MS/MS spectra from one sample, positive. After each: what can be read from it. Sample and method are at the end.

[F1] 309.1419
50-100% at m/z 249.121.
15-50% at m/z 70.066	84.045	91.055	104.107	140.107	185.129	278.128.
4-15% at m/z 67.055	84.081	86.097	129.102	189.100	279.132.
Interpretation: Neutral losses: C2H4O2 to 249.121. Low-mass fragments fit 91.055 C7H7+, 84.045 C4H6NO+, 70.066 C4H8N+. Often a marker: 91.055 (benzyl or tropylium), 84.045 (glutamate or glutamine fragment), 70.066 (proline immonium); isomers are possible. It comes off at 2.3 min.

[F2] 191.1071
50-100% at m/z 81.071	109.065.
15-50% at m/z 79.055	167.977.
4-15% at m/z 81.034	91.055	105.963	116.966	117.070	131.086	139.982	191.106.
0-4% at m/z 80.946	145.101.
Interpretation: Fragment formulas: 117.070 C9H9+, 109.065 C7H9O+, 91.055 C7H7+, 81.071 C6H9+, 81.034 C5H5O+, 79.055 C6H7+. Tentative composition C12H15O2+. It comes off at 2.4 min.

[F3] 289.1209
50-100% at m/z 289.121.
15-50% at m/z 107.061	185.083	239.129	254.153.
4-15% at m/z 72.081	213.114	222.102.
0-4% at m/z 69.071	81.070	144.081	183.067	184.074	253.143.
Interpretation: Tentative formulas, best first: C15H18ClN4+ 0.72. Top candidate: [M+H]+ of C15H17ClN4. Assuming C15H18ClN4+: fragment formulas: 239.129 C14H15N4+, 185.083 C10H9N4+. It comes off at 2.6 min.

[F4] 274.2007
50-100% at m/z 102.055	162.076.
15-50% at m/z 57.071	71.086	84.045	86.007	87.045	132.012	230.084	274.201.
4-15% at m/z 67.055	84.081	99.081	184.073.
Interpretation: Assigned ions: 162.076 C6H12NO4+, 102.055 C4H8NO2+, 87.045 C4H7O2+, 84.045 C4H6NO+, 71.086 C5H11+, 57.071 C4H9+. Likely formula C14H27NO4 ([M+H]+, ion C14H28NO4+). It comes off at 2.6 min.
Candidates for C14H27NO4 [M+H]+, with the chance of each: CCCCCC(CC)NC(CCCC(=O)O)C(=O)O, p=0.07 | 3-[2-carboxyethyl(octan-3-yl)amino]propanoic acid, CCCCCC(CC)N(CCC(=O)O)CCC(=O)O, p=0.07 | something else, p=0.86

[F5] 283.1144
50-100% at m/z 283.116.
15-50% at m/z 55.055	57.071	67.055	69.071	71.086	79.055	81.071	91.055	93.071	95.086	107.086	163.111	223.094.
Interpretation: Neutral losses: C2H4O2 to 223.094. Fragments: 107.086 C8H11+, 95.086 C7H11+, 93.071 C7H9+, 81.071 C6H9+, 69.071 C5H9+, 67.055 C5H7+. Likely formula C12H20O6 ([M+Na]+, ion C12H20NaO6+). It comes off at 2.7 min.

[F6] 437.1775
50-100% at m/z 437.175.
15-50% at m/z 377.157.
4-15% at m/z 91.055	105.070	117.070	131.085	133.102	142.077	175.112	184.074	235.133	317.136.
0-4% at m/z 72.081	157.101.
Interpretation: Neutral losses: C2H4O2 to 377.157. Low-mass fragments fit 133.102 C10H13+, 117.070 C9H9+, 105.070 C8H9+. It comes off at 2.7 min.

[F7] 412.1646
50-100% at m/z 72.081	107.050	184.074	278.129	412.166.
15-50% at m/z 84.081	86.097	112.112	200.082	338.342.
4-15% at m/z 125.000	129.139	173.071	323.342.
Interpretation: Low-mass fragments fit 112.112 C7H14N+, 107.050 C7H7O+, 72.081 C4H10N+. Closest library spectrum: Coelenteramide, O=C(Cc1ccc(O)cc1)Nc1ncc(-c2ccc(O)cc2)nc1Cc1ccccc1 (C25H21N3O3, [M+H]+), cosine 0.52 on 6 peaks; too weak to name it. It comes off at 2.7 min.

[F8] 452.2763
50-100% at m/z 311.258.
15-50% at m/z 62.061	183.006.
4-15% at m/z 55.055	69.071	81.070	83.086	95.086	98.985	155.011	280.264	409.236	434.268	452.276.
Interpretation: Neutral losses: C2H8NO4P to 311.258. Fragments: 311.258 C19H35O3+, 62.061 C2H8NO+. A weak lead: LPE 16:1, C21H42NO7P, [M+H]+. It comes off at 2.9 min.

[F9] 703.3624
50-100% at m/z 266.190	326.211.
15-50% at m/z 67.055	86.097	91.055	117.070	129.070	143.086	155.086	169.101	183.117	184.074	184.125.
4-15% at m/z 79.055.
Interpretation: Low-mass fragments fit 169.101 C13H13+, 155.086 C12H11+, 117.070 C9H9+. It comes off at 2.9 min.

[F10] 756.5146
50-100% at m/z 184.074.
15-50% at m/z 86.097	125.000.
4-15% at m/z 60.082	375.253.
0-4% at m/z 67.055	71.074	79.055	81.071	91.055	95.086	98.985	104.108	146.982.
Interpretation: Low-mass fragments fit 86.097 C5H12N+, 60.082 C3H10N+. It comes off at 3.4 min.

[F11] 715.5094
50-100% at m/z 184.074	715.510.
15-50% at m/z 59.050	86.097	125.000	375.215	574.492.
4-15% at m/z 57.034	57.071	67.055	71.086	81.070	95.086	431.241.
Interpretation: Neutral losses: C2H8NO4P to 574.492. Low-mass fragments fit 86.097 C5H12N+, 81.070 C6H9+, 59.050 C3H7O+. It comes off at 3.7 min.

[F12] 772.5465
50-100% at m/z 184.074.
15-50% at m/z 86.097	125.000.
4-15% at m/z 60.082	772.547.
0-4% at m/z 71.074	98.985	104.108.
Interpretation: Main product ions: 184.074 C5H15NO4P+, 125.000 C2H6O4P+, 86.097 C5H12N+. Probably PC 34:3;O, C42H78NO9P, as [M+H]+. It comes off at 3.8 min.

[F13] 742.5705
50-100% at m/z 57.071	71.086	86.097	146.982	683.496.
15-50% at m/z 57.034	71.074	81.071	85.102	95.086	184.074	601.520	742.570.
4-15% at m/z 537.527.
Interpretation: Fragments: 146.982 C2H5NaO4P+, 95.086 C7H11+, 86.097 C5H12N+, 85.102 C6H13+, 71.086 C5H11+, 57.071 C4H9+. Tentative composition C40H82NNaO7P+. It comes off at 5.5 min.

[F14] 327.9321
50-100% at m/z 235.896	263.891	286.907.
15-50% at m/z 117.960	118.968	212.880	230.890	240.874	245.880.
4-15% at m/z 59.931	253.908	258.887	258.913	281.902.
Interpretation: Likely inorganic or metal-containing ion. It comes off at 5.7 min.

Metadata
Organism or sample type: Mus musculus
Instrument: Q Exactive Plus
Preparation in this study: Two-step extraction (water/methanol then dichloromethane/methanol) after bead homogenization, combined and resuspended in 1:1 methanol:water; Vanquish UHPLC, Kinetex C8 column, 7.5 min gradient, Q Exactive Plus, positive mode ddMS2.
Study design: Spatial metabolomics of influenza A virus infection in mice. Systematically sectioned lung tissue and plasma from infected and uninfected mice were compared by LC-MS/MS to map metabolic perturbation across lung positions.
Treatment: influenza A virus infection
Latitude and longitude as deposited: 35.19 N, 97.44 W
Health: influenza
Extract: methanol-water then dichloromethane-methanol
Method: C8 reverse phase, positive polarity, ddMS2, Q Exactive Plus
Material: lung tissue
Data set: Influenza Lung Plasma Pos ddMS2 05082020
